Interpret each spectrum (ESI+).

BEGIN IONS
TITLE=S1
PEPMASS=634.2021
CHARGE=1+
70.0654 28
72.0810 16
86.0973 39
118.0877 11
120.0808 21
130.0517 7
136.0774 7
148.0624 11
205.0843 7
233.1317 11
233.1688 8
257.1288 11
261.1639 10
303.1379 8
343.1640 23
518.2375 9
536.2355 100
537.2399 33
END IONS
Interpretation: By mass alone: 120.0808 C8H10N+, 86.0973 C5H12N+, 72.0810 C4H10N+, 70.0654 C4H8N+. Retention 187 s.

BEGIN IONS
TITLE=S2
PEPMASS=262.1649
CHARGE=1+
67.0550 7 C5H7+
86.0973 17
91.0542 12 C7H7+
109.1024 9
111.0440 19 C6H7O2+
120.0808 36
121.0857 8
126.0234 7
163.1118 22 C11H15O+ loss of CH9NO4
181.1223 25 C11H17O2+ loss of CH7NO3
188.1464 9
191.1067 37 C12H15O2+ loss of H9NO3
203.0704 12
209.1172 14 C12H17O3+ loss of 2 H2O + NH3
216.1020 100
217.1082 15
227.1274 74 C12H19O4+ loss of H2O + NH3
228.1317 10
END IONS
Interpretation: The ion is C12H24NO5+. Retention 187 s.

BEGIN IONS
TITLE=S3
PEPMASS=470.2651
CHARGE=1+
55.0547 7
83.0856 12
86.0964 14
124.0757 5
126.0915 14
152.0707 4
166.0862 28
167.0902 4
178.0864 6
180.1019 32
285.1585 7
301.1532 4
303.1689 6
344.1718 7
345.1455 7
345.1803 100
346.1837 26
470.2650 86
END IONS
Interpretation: Ranked ion formulas (unconfirmed): C26H36N3O5+, score 0.23. By mass alone: 86.0964 C5H12N+, 83.0856 C6H11+, 55.0547 C4H7+. Retention 192 s.

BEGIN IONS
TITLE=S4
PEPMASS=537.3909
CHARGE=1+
84.0809 47 C5H10N+
86.0964 3
126.0221 4
129.1024 39 C6H13N2O+
130.0864 27 C6H12NO2+
147.1128 23 C6H15N2O2+
148.0040 100
159.1171 3
161.1328 2
337.2519 3
484.2490 5
501.3692 9 C30H49N2O4+ loss of 2 H2O
502.2603 12
502.3700 3
503.2671 3
519.3797 5 C30H51N2O5+ loss of H2O
520.2697 5
537.3903 36 C30H53N2O6+ precursor
END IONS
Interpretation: Likely Lys-CA, CC(CCC(=O)NC(CCCCN)C(=O)O)C1CCC2C3C(O)CC4CC(O)CCC4(C)C3CC(O)C12C or a close isomer (C30H52N2O6, [M+H]+). Class: Steroids and steroid derivatives. Retention 188 s.
Ranked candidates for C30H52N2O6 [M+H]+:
  Lys-CA, CC(CCC(=O)NC(CCCCN)C(=O)O)C1CCC2C3C(O)CC4CC(O)CCC4(C)C3CC(O)C12C (31%)
  other (69%)

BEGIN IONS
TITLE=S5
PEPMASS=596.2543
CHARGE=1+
126.0220 98 C2H8NO3S+
159.1167 15 C12H15+
185.1325 10 C14H17+
199.1483 18 C15H19+
208.0638 30 C7H14NO4S+
209.1324 34 C16H17+
211.1484 9 C16H19+
213.1638 16 C16H21+
227.1430 30 C16H19O+
227.1782 14 C17H23+
241.1948 9 C18H25+
319.2412 37 C24H31+
320.2448 10
337.2517 72 C24H33O+
338.2550 20
462.2670 100 C22H40NO9+
463.2704 34
480.2764 12
END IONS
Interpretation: Tentatively 3-Sulfocholyltaurine, CC(CCC(=O)NCCS(=O)(=O)O)C1CCC2C3C(O)CC4CC(OS(=O)(=O)O)CCC4(C)C3CC(O)C12C or a related isomer (C26H45NO10S2, [M+H]+). Class: Steroids and steroid derivatives. Retention 182 s.
Ranked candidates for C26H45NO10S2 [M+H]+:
  3-Sulfocholyltaurine, CC(CCC(=O)NCCS(=O)(=O)O)C1CCC2C3C(O)CC4CC(OS(=O)(=O)O)CCC4(C)C3CC(O)C12C (40%)
  CC(CCC(=O)NCCS(=O)(=O)O)C1CCC2C3C(OS(=O)(=O)O)CC4CC(O)CCC4(C)C3CC(O)C12C (13%)
  CC(CCC(=O)NCCS(=O)(=O)O)C1CCC2C3C(OS(=O)(=O)O)C(O)C4CC(O)CCC4(C)C3CCC12C (6%)
  other (41%)

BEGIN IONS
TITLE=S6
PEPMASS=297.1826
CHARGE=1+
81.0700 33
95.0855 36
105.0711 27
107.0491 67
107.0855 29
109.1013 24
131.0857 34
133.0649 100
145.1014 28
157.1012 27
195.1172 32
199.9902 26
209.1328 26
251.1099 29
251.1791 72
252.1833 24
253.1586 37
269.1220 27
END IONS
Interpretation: By mass alone: 157.1012 C12H13+, 145.1014 C11H13+, 131.0857 C10H11+, 109.1013 C8H13+, 107.0855 C8H11+, 95.0855 C7H11+, 81.0700 C6H9+. Retention 188 s.

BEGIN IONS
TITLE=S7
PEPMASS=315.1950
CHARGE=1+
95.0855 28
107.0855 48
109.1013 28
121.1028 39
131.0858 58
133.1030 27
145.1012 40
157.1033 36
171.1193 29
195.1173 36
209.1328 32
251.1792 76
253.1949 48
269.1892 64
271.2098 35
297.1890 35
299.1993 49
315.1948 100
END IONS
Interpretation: Neutral losses: CH2O2 to 269.1892, CH2O2 + H2O to 251.1792. By mass alone: 145.1012 C11H13+, 131.0858 C10H11+, 109.1013 C8H13+, 107.0855 C8H11+, 95.0855 C7H11+. Retention 182 s.

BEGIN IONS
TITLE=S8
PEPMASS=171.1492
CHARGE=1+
55.0551 10 C4H7+
67.0550 2
72.0446 57 C3H6NO+ loss of C6H13N
79.0549 2
83.0856 15 C6H11+ loss of C3H8N2O
89.0709 78 C3H9N2O+ loss of C6H10
90.0749 2
93.0707 2
97.0657 2
107.0866 4 C8H11+ loss of CH8N2O
109.1022 4 C8H13+ loss of CH6N2O
122.0209 7
125.0974 4
126.0926 2
130.9678 2
148.9771 8
150.0163 13
171.1492 100 C9H19N2O+ precursor
END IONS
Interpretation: [M+H]+ of C9H18N2O; best candidate, uncertain: 3-Cyclohexyl-1,1-dimethylurea, CN(C)C(=O)NC1CCCCC1. Retention 191 s.
Ranked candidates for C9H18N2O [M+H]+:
  3-Cyclohexyl-1,1-dimethylurea, CN(C)C(=O)NC1CCCCC1 (62%)
  other (38%)

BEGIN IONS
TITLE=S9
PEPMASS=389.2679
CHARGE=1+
57.0703 11 C4H9+
71.0857 15 C5H11+
81.0708 7 C6H9+
95.0856 8 C7H11+
107.0867 10
119.0869 6
121.1014 7 C9H13+
124.0759 6
126.0221 11
133.1014 7 C10H13+
145.1031 7
147.1187 6
149.0233 100 C8H5O3+
159.1167 6 C12H15+
167.0338 10 C8H7O4+
167.1069 11 C10H15O2+
353.2469 12 C24H33O2+ loss of 2 H2O
371.2581 9 C24H35O3+ loss of H2O
END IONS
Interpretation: C24H37O4+; most likely C24H36O4 as [M+H]+. No structure assigned. Retention 195 s.

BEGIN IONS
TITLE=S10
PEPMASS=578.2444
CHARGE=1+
86.0966 16 C5H12N+
107.0856 12 C8H11+
126.0221 89 C2H8NO3S+
159.1168 19 C12H15+
199.1514 19 C12H23S+
208.0639 21 C7H14NO4S+
209.1360 24 C13H21S+
211.1480 13 C16H19+
213.1638 21 C16H21+
227.1436 23 C16H19O+
227.1828 12 C14H27S+
241.1950 10 C18H25+
319.2415 35 C24H31+
320.2445 10
337.2520 68 C24H33O+
338.2550 18
462.2675 100
463.2711 35
END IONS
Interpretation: Tentatively 3-Sulfocholyltaurine, CC(CCC(=O)NCCS(=O)(=O)O)C1CCC2C3C(O)CC4CC(OS(=O)(=O)O)CCC4(C)C3CC(O)C12C or a related isomer (C26H45NO10S2, [M+H-H2O]+). Class: Steroids and steroid derivatives. Retention 185 s.
Ranked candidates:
  3-Sulfocholyltaurine, CC(CCC(=O)NCCS(=O)(=O)O)C1CCC2C3C(O)CC4CC(OS(=O)(=O)O)CCC4(C)C3CC(O)C12C as [M+H-H2O]+ (20%)
  CC(CCC(=O)NCCS(=O)(=O)O)C1CCC2C3C(OS(=O)(=O)O)CC4CC(O)CCC4(C)C3CC(O)C12C as [M+H-H2O]+ (7%)
  CC(CCC(=O)NCCS(=O)(=O)O)C1CCC2C3C(O)C=C4CC(OS(=O)(=O)O)CCC4(C)C3CCC12C as [M+H]+ (6%)
  other (67%)

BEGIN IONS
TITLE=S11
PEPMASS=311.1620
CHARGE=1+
81.0700 9 C6H9+
95.0855 10 C7H11+
131.0856 12 C10H11+
145.0648 16 C10H9O+
145.1014 17 C11H13+
147.0806 19 C10H11O+
157.1032 8
159.1190 9
195.1171 14 C15H15+
211.1152 9
223.1483 10 C17H19+ loss of C3H4O3
231.1778 12
237.1638 11 C18H21+ loss of C2H2O3
250.1348 16 C18H18O+•
265.1581 13 C19H21O+ loss of CH2O2
267.1738 32 C19H23O+ loss of CO2
268.1452 11 C18H20O2+•
311.1633 100 C20H23O3+ precursor
END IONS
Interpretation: Ion formula probably C20H23O3+. The call may need more than this one scan. Retention 190 s.

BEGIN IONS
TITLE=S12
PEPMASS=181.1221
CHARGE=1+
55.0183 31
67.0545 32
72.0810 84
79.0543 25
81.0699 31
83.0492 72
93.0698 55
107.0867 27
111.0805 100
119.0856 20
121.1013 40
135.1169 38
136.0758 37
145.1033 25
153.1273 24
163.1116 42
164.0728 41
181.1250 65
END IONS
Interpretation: Neutral losses: H2O to 163.1116, CO to 153.1273, CH2O2 to 135.1169, C2H4O2 to 121.1013. By mass alone: 135.1169 C10H15+, 121.1013 C9H13+, 119.0856 C9H11+, 93.0698 C7H9+, 81.0699 C6H9+, 79.0543 C6H7+, 72.0810 C4H10N+, 67.0545 C5H7+, 55.0183 C3H3O+. Retention 183 s.

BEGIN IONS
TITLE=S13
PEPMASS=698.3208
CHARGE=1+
180.1019 22 C10H14NO2+
225.1385 14
257.1644 6 C16H21N2O+
271.1436 14
283.1432 26
284.1502 15
285.1574 7
301.1536 23
303.1688 8
325.1538 16
378.1477 7
408.1587 11 C19H26N3O5S+
450.1693 100 C21H28N3O6S+
451.1738 35
573.2372 14 C28H37N4O7S+
574.2430 9
575.2485 6
698.3212 20 C35H48N5O8S+ precursor
END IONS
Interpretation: C35H48N5O8S+; most likely C35H47N5O8S as [M+H]+. No structure assigned. Class: Tetrapyrroles and derivatives. Retention 192 s.

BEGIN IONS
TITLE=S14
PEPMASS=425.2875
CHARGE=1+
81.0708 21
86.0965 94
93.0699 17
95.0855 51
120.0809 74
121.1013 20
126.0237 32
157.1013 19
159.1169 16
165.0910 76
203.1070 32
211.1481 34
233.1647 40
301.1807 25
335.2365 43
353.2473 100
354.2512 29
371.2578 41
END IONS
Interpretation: Neutral losses: 3 H2O to 371.2578. By mass alone: 159.1169 C12H15+, 157.1013 C12H13+, 121.1013 C9H13+, 120.0809 C8H10N+, 95.0855 C7H11+, 93.0699 C7H9+, 86.0965 C5H12N+, 81.0708 C6H9+. Retention 187 s.

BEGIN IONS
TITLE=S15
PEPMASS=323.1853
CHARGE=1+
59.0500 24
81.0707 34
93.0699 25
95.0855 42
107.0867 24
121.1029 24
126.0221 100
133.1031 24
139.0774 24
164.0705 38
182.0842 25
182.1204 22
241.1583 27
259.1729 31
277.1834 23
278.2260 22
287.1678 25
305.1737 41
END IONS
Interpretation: Neutral losses: H2O to 305.1737. By mass alone: 95.0855 C7H11+, 93.0699 C7H9+, 81.0707 C6H9+, 59.0500 C3H7O+. Retention 182 s.

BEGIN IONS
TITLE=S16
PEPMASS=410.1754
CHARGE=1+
70.0659 3
72.0816 3
81.0706 2
83.0500 2
86.0972 3
95.0856 3
103.0391 4
107.0867 4
120.0807 4 C8H10N+
126.0221 5 C2H8NO3S+
231.1495 4
243.1148 3
243.1488 100 C15H19N2O+
244.1522 19
285.1587 48 C17H21N2O2+
286.1619 12
287.1056 5 C12H19N2O4S+
410.1733 14 C19H28N3O5S+ precursor
END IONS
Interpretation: Ion formula probably C19H28N3O5S+. Retention 189 s.

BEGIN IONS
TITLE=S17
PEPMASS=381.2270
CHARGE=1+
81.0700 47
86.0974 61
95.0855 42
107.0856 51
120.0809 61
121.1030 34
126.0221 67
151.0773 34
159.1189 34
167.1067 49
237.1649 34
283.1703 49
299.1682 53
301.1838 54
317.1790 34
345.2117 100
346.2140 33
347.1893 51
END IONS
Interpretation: By mass alone: 120.0809 C8H10N+, 107.0856 C8H11+, 95.0855 C7H11+, 86.0974 C5H12N+, 81.0700 C6H9+. Retention 181 s.

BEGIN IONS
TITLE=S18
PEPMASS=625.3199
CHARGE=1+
70.0654 26 C4H8N+
86.0964 26 C5H12N+
120.0813 24 C8H10N+
124.0759 20 C7H10NO+
126.0221 29
180.1019 57 C10H14NO2+
301.1538 31 C17H21N2O3+
303.1747 26 C22H23O+
343.1649 73 C19H23N2O4+
344.1752 21 C22H22N3O+
359.1607 19 C19H23N2O5+
377.1701 100 C19H25N2O6+
466.2429 16 C24H36NO8+
467.2449 15 C28H35O6+
470.2292 30 C25H32N3O6+
500.2388 51 C26H34N3O7+
501.2424 23
502.2535 23 C26H36N3O7+
END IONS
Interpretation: Ion formula probably C33H45N4O8+. Retention 195 s.

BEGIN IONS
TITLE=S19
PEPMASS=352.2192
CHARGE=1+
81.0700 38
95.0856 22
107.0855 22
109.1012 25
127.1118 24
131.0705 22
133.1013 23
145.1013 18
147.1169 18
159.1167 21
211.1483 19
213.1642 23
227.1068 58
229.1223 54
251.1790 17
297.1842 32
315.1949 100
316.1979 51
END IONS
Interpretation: Probably not a sample metabolite as such: calcium adduct ion, CaC15H38NO3S+. Retention 188 s.

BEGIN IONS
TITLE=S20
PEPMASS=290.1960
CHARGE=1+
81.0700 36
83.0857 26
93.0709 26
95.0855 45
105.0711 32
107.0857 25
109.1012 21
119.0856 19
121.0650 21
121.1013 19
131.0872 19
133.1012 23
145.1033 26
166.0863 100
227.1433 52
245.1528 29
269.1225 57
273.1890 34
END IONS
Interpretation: Ion formula probably C14H28NO5+. A better scan would help confirm this. Much of the strong signal is not assigned to this ion. Retention 183 s.

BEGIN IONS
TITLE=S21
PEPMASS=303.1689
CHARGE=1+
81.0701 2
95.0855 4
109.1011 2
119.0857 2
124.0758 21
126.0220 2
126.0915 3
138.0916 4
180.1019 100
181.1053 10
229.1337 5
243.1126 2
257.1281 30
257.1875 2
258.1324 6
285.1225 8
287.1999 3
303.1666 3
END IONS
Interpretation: Ranked ion formulas (unconfirmed): C17H23N2O3+, score 0.14. Neutral losses: C2H6O to 257.1281. Retention 192 s.

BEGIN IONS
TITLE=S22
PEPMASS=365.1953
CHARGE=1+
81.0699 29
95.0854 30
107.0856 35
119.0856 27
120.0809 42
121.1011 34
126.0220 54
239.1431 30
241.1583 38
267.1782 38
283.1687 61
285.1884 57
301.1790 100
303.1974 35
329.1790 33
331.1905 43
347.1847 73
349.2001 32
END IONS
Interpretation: Neutral losses: H2O to 347.1847, CH2O2 + H2O to 301.1790. By mass alone: 121.1011 C9H13+, 120.0809 C8H10N+, 119.0856 C9H11+, 107.0856 C8H11+, 95.0854 C7H11+, 81.0699 C6H9+. Retention 192 s.

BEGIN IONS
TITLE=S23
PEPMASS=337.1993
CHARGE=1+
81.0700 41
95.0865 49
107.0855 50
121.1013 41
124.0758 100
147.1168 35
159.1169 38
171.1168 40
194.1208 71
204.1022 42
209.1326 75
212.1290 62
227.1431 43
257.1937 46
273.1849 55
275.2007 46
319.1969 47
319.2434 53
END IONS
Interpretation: Neutral losses: CH2O2 + H2O to 273.1849. By mass alone: 171.1168 C13H15+, 159.1169 C12H15+, 147.1168 C11H15+, 121.1013 C9H13+, 107.0855 C8H11+, 95.0865 C7H11+, 81.0700 C6H9+. Retention 193 s.

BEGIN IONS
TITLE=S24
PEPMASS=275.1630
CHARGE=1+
81.0700 16 C6H9+
95.0854 35 C7H11+
97.0649 10 C6H9O+
105.0699 12 C8H9+
107.0503 28
107.0868 17
109.1012 24 C8H13+
121.1012 29 C9H13+
133.0666 14
147.0805 58 C10H11O+
159.0824 12
171.1193 16
173.0989 16
211.1485 26 C16H19+ loss of CH2O2 + H2O
229.1586 52 C16H21O+ loss of CH2O2
229.1986 14
230.1655 11 C16H22O+•
275.1636 100 C17H23O3+ precursor
END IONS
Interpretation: [M+H]+ of C17H22O3; best candidate, uncertain: Podocarpic acid, CC1(C(=O)O)CCCC2(C)c3cc(O)ccc3CCC12. Retention 191 s.
Ranked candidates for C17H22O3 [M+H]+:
  Podocarpic acid, CC1(C(=O)O)CCCC2(C)c3cc(O)ccc3CCC12 (55%)
  13-Hydroxy-8,11,13-podocarpatrien-18-oic acid, CC1(C(=O)O)CCCC2(C)c3ccc(O)cc3CCC12 (16%)
  other (29%)

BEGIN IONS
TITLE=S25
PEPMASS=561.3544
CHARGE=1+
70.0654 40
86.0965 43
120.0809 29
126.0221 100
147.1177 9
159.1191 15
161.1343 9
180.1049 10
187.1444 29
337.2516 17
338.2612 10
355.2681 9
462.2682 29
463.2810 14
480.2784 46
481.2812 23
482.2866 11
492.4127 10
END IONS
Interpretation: By mass alone: 147.1177 C11H15+, 120.0809 C8H10N+, 86.0965 C5H12N+, 70.0654 C4H8N+. Retention 192 s.

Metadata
Sample origin: Mus musculus
Mass spectrometer: Q-Exactive
Preparation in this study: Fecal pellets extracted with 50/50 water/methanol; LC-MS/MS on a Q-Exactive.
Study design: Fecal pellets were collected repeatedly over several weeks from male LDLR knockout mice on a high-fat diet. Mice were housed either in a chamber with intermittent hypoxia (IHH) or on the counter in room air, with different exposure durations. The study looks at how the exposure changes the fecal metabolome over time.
Treatment: intermittent hypoxia (IHH)
Setting: In chamber
Genotype: LDLR knockout
Material: feces
Cage: 2
Dose: 8 weeks
Time: collection 6
Extract: 50/50 water/methanol
Medium: high-fat diet
Latitude and longitude as deposited: 32.84 N, 117.26 W
Study: Mouse Fecal Metabolites
Repository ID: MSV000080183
